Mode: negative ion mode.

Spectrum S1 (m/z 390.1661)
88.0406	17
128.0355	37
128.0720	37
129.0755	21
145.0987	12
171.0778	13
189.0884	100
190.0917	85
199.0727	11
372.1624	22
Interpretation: No confident match or formula. Observed at 843 s. Collision energy 77.

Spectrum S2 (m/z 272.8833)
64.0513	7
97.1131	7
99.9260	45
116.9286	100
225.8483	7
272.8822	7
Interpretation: Reads as inorganic or metal-containing ion. (p = 0.65). Observed at 844 s. Collision energy 77.

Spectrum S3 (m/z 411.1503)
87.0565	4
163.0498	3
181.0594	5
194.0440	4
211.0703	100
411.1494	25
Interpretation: Likely alanyl-gamma-glutamyl-meso-diaminopimelic acid, CC(N)C(=O)NC(CCC(=O)NC(CCCC(N)C(=O)O)C(=O)O)C(=O)O or a close isomer (C15H26N4O8, [M+Na-2H]-). Another ion of the same compound would help confirm this. (p = 0.70). Observed at 842 s. Collision energy 77.
Fragment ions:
m/z 87.0565 C3H7N2O-
m/z 181.0594 C6H10N2NaO3-
m/z 211.0703 C7H12N2NaO4-
m/z 411.1494 precursor

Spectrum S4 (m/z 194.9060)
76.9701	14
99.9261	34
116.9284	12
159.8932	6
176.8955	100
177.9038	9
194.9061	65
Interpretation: Reads as inorganic or metal-containing ion. (p = 0.80). Observed at 842 s. Collision energy 77.

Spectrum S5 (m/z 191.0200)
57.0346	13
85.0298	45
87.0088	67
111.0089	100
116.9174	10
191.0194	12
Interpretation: Likely Citric acid, O=C(O)CC(O)(CC(=O)O)C(=O)O or a close isomer (C6H8O7, [M-H]-). Class: Carboxylic acids and derivatives. (p = 0.72). Observed at 844 s. Collision energy 77.
Fragment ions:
m/z 57.0346 C3H5O-
m/z 85.0298 C4H5O2-
m/z 87.0088 C3H3O3-
m/z 111.0089 C5H3O3-
m/z 191.0194 precursor
Candidates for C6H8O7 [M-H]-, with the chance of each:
Citric acid, O=C(O)CC(O)(CC(=O)O)C(=O)O 0.44
something else 0.56

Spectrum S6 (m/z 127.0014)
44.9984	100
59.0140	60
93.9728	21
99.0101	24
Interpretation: Likely salt cluster ion: C3H4O4Na-. (p = 0.96). Observed at 841 s. Collision energy 77.

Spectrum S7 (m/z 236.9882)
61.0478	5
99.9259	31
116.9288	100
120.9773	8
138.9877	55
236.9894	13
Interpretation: Reads as inorganic or metal-containing ion. (p = 0.80). Observed at 842 s. Collision energy 77.

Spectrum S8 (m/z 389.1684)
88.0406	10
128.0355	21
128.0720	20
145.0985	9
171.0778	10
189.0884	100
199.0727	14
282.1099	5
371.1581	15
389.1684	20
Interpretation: Likely alanyl-gamma-glutamyl-meso-diaminopimelic acid, CC(N)C(=O)NC(CCC(=O)NC(CCCC(N)C(=O)O)C(=O)O)C(=O)O or a close isomer (C15H26N4O8, [M-H]-). (p = 0.74). Observed at 842 s. Collision energy 77.
Fragment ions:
m/z 88.0406 C3H6NO2-
m/z 128.0355 C5H6NO3-
m/z 128.0720 C6H10NO2-
m/z 145.0985 C6H13N2O2-
m/z 171.0778 C7H11N2O3-
m/z 189.0884 C7H13N2O4-
m/z 199.0727 C8H11N2O4-
m/z 282.1099 C12H16N3O5-
m/z 371.1581 C15H23N4O7-
m/z 389.1684 precursor
Candidates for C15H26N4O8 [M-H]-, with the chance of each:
alanyl-gamma-glutamyl-meso-diaminopimelic acid, CC(N)C(=O)NC(CCC(=O)NC(CCCC(N)C(=O)O)C(=O)O)C(=O)O 0.74
CC(N)C(=O)NC(CCC(=O)O)C(=O)NC(CCCC(N)C(=O)O)C(=O)O 0.05
something else 0.21

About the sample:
Species: Escherichia coli
Mass spectrometer: Thermo Orbitrap Exploris 240
Preparation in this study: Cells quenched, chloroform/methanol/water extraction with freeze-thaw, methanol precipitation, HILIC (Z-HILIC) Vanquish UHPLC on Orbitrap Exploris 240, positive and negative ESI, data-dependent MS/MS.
Sample: time: 2 h; material: bacterial cell pellet; strain: clinical isolate; dose: 4x MIC
Data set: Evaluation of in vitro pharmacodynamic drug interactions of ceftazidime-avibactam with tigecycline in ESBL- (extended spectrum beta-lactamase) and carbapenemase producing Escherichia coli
